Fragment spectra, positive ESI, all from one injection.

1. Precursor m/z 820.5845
148.113 73 C10H14N+
184.073 75 C5H15NO4P+
192.002 111
201.162 58
244.036 60 C9H11NO5P+
246.089 999 C10H17NO4P+
247.089 325
258.817 41
274.970 67
280.272 102
283.097 92 C17H15O4+
300.224 63
319.300 71 C22H39O+
355.079 41
360.032 67
364.849 60
366.044 58
439.221 71
442.195 41
494.231 48 C25H37NO7P+
549.392 65 C29H58O7P+
576.507 55
601.532 66
616.223 39
671.532 57
672.528 86
680.263 31
684.572 94 C40H79NO5P+ (loss of C7H4O3)
744.448 61
747.287 48
758.599 118
761.609 91
763.460 92
763.519 123 C43H74NO8P+•
816.508 46
817.558 45
Result: Ion formula probably C47H83NO8P+. Retention 7.7 min.

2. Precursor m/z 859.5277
120.973 38
162.909 43
166.085 36
199.146 42
230.039 36
235.205 37
256.133 48
269.249 43 C17H33O2+
274.270 43
283.020 999
284.031 70
285.022 35
285.096 38
287.048 43
313.189 42 C15H31NaO3P+
313.265 40
328.115 35
339.292 56 C21H39O3+
381.265 41 C22H37O5+
392.337 42
415.240 36
424.235 35
475.255 37
575.513 81
576.512 46
577.510 160
578.276 57
578.526 76
695.465 44 C37H69NaO8P+ (loss of C6H12O5)
739.423 77
747.484 52
785.530 40
818.612 44
857.515 63
857.576 45
859.526 165 C43H81NaO13P+ precursor
Result: Likely the lipid PI 34:1 (C43H81O13P, [M+Na]+). Estimated probability 0.74. Retention 7.9 min.

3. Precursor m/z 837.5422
109.105 211
121.095 67
121.106 85
135.116 133 C10H15+
137.133 111 C10H17+
146.982 174
151.100 98
151.149 90 C11H19+
190.163 81
205.189 112
235.082 121 C9H15O7+
239.237 116 C16H31O+
263.113 72 C11H19O7+
264.021 93
265.254 126 C18H33O+
266.002 69
313.275 148 C19H37O3+
334.985 66
402.304 100
404.210 72
507.161 77
529.202 83 C21H38O13P+
569.110 99
575.495 477
576.502 176
577.511 999
578.519 497
579.532 166 C37H71O4+
580.516 92
587.428 67 C29H64O9P+
652.951 101
748.941 73
749.478 132 C42H70O9P+ (loss of CH12O4)
780.539 85
820.480 74
833.363 67
Result: Likely the lipid PI 34:1 (C43H81O13P, [M+H]+). Estimated probability 0.74. Retention 7.9 min.

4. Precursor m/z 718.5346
95.084 261
97.061 73
97.101 101 C7H13+
109.101 82 C8H13+
109.117 148
123.123 77
147.119 77
151.152 159
163.081 70
163.147 110 C12H19+
236.149 185 C10H22NO5+
239.244 311
245.231 77
263.245 184
264.262 77
265.271 249
282.287 80
308.291 101
309.348 67
313.252 73 C22H33O+
313.287 108
337.292 127
339.259 90
339.291 73 C21H39O3+
460.372 119
461.212 178
574.373 68
575.502 533 C37H67O4+ (loss of C2H10NO4P)
575.549 184
576.498 301 C36H66NO4+ (loss of C3H11O4P)
576.550 234
577.531 999 C34H74O4P+ (loss of C5H3NO4)
578.516 425 C36H68NO4+ (loss of C3H9O4P)
579.566 112
580.514 68
580.552 77
Result: Ion formula probably C39H77NO8P+. Estimated probability 0.74. Retention 8.0 min.

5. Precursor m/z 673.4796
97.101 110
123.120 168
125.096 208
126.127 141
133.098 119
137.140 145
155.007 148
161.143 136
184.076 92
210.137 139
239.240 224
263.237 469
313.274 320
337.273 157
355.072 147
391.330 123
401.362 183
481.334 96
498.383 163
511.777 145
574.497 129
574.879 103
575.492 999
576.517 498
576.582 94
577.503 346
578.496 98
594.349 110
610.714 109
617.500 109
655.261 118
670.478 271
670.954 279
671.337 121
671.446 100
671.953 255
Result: Ion formula probably C37H70O8P+. Retention 8.0 min.

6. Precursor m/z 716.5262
100.129 60
105.072 68
123.112 196
135.117 51 C10H15+
144.103 64 C7H14NO2+
155.009 57
156.144 54
163.143 50
197.192 53
207.212 58 C15H27+
234.208 56 C12H28NO3+
238.146 52 C13H20NO3+
239.240 122
240.270 71 C16H34N+
265.236 71
282.277 57
282.310 68
306.274 66
307.275 57
308.290 95
313.276 137
337.270 57
393.238 79 C19H38O6P+
459.367 50
461.199 61
474.363 52
575.400 122
575.498 999
576.509 280 C33H71NO4P+ (loss of C6H4O4)
577.436 67
577.522 413 C37H69O4+ (loss of C2H6NO4P)
578.523 180
578.549 155 C37H72NO3+ (loss of C2H3O5P)
712.567 141
713.620 91
714.612 90
Result: Ion formula probably C39H75NO8P+. Likely class: Glycerophospholipids. Estimated probability 0.67. Retention 8.2 min.

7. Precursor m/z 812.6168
98.983 26
146.983 129
184.075 999 C12H10NO+
184.110 31
184.990 24
185.058 28
185.081 117
200.140 27
206.029 30
239.109 33
324.306 20
393.294 30
438.222 26
467.288 22
469.277 25
499.239 24
504.345 39
520.427 23
556.025 27
575.514 26
576.512 33
601.520 24
623.501 21
625.513 28
626.531 38
627.529 24
628.525 25
671.521 21
749.507 24
750.519 50
758.550 30
758.593 53
808.598 32
809.577 66
810.598 27
812.628 33
Result: Ion C46H87NO8P+, likely [M+H]+ of C46H86NO8P; structure open. Likely class: Glycerophospholipids. Estimated probability 0.98. Retention 8.2 min.

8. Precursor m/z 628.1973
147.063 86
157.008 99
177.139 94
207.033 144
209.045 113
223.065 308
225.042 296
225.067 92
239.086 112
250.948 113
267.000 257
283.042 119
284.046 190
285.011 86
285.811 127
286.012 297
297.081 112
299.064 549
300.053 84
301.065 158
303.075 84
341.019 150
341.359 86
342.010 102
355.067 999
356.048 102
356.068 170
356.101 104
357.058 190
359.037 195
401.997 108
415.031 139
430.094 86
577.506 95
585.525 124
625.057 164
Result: Reads as siloxane background ion. This scan alone may not settle the call. Estimated probability 0.93. Retention 8.3 min.

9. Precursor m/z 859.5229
122.992 56 C2H3O6+
123.012 50
136.123 61
184.071 50
192.156 48
240.119 48
265.004 69
268.268 69
283.022 999
283.999 60
284.024 108
284.116 57
289.127 191
289.166 52 C14H25O6+
317.042 59
354.160 50
378.307 56
391.286 54 C24H39O4+
433.280 54
456.373 67
502.354 54
503.262 60 C21H44O11P+
575.500 92
577.506 115
599.496 78
600.516 81
618.508 51
631.559 49
639.369 49
662.468 52
698.557 55
756.566 51
758.596 49
773.573 61
857.490 60
859.520 439
Result: A weak lead: PI 34:1, C43H81O13P, [M+Na]+. This scan alone may not settle the call. Estimated probability 0.68. Retention 8.3 min.

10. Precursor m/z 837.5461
109.110 120
121.108 148
135.126 108
144.110 210
146.988 130
158.981 153
221.237 148
229.927 138
240.269 98
248.260 145
260.076 101
265.242 114
313.162 104 C16H25O6+
361.004 98
378.245 117
383.160 167 C19H28O6P+
393.120 117 C19H21O9+
448.172 98
493.169 129
531.353 167 C28H51O9+
561.271 122 C23H46O13P+
568.955 120
573.491 119 C37H65O4+
576.464 104
576.498 235
577.506 999 C33H69O7+
578.459 300 C35H62O6+•
578.525 607
600.606 127
608.243 117
619.027 109
666.249 136
758.579 104
804.376 146
835.459 114
837.545 109 C43H82O13P+ precursor
Result: Ion formula probably C43H82O13P+. This scan alone may not settle the call. Estimated probability 0.72. Retention 8.4 min.

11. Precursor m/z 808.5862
104.107 87 C5H14NO+
134.106 82
146.982 631
171.077 94 C5H16O4P+
184.074 999 C5H15NO4P+
184.108 79
185.073 80
206.013 85
240.230 91
254.132 81
265.260 101
277.146 89
282.164 88
415.201 97 C24H32O4P+
505.272 90
523.459 76
525.302 83 C28H46O7P+
552.457 81 C33H63NO3P+
575.512 176
576.504 81
590.510 89
601.516 270
602.520 80
603.520 172
604.536 134
623.499 863 C34H72O7P+ (loss of C12H11NO)
624.497 216
625.519 303
747.500 132
748.427 89
748.491 180
749.496 137
761.449 87
806.489 81
806.551 351
808.584 325 C46H83NO8P+ precursor
Result: Ion formula probably C46H83NO8P+. Likely class: Glycerophospholipids. Estimated probability 0.88. Retention 8.6 min.

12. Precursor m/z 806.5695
107.089 164
121.090 160 C8H11N+•
123.115 250
125.000 171 C2H6O4P+
146.985 999 C4H4O4P+
168.145 167
184.075 445 C12H10NO+
207.054 235 C10H9NO4+•
216.152 148
232.079 237
247.241 266 C18H31+
265.254 150 C18H33O+
266.236 144
284.057 185 C15H10NO5+
340.319 162 C21H42NO2+
384.964 154
437.206 198
453.254 140
479.956 194
504.405 165 C31H54NO4+
600.510 148 C35H71NO4P+
601.519 275 C39H69O4+
601.606 140
603.530 350
604.525 243
605.570 150 C43H73O+
623.509 535
624.490 466
625.514 849
626.523 519 C37H73NO4P+ (loss of C9H8O4)
701.347 177
747.489 477
748.413 173
748.500 385 C43H73O8P+•
749.502 539 C42H72NO8P+•
806.558 506
Result: Likely the lipid PC 38:6 (C46H80NO8P, [M+H]+). Estimated probability 0.74. Retention 8.6 min.

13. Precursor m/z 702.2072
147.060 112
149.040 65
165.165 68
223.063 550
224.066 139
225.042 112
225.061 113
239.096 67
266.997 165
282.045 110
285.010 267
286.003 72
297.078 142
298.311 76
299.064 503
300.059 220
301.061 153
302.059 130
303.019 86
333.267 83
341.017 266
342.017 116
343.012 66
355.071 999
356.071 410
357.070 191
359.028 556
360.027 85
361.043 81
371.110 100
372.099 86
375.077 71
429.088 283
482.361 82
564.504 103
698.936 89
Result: Reads as siloxane background ion. Estimated probability 0.95. Retention 8.7 min.

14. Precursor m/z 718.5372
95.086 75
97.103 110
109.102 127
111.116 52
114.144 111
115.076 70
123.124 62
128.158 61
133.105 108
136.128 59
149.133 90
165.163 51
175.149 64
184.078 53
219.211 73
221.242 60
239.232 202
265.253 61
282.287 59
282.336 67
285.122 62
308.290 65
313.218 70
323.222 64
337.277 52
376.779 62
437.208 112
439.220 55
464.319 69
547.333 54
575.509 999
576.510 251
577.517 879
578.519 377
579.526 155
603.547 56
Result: Ion formula C39H77NO8P+; adduct and structure open. Retention 8.7 min.

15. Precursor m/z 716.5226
95.086 100 C7H11+
111.079 86
111.118 94
118.053 88
123.113 64
177.126 106
239.243 74
282.280 108 C18H36NO+
306.282 147
307.282 81
308.268 59
313.233 58
321.277 97 C21H37O2+
339.307 59 C25H39+
340.276 56
361.271 55
383.224 62 C24H31O4+
437.211 67
461.189 65
474.380 63
476.387 75 C26H55NO4P+
521.253 61
575.511 685
576.505 222
577.417 76
577.518 999 C37H69O4+ (loss of C2H6NO4P)
578.526 255
599.514 67 C36H72O4P+ (loss of C3H3NO4)
621.472 58
621.660 71
639.398 57
689.454 62
701.760 67
713.373 83
713.612 96
714.551 66
Result: Likely the lipid PE 34:2 (C39H74NO8P, [M+H]+). Estimated probability 0.81. Retention 8.9 min.

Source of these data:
Instrument: maXis
Sample metadata: method: UPLC C18 reversed phase, maXis Q-TOF, ESI positive; run type: pooled QC
Data set: Fungus-growing T. septentrionalis Gardens Extracts LC-MS/MS
MassIVE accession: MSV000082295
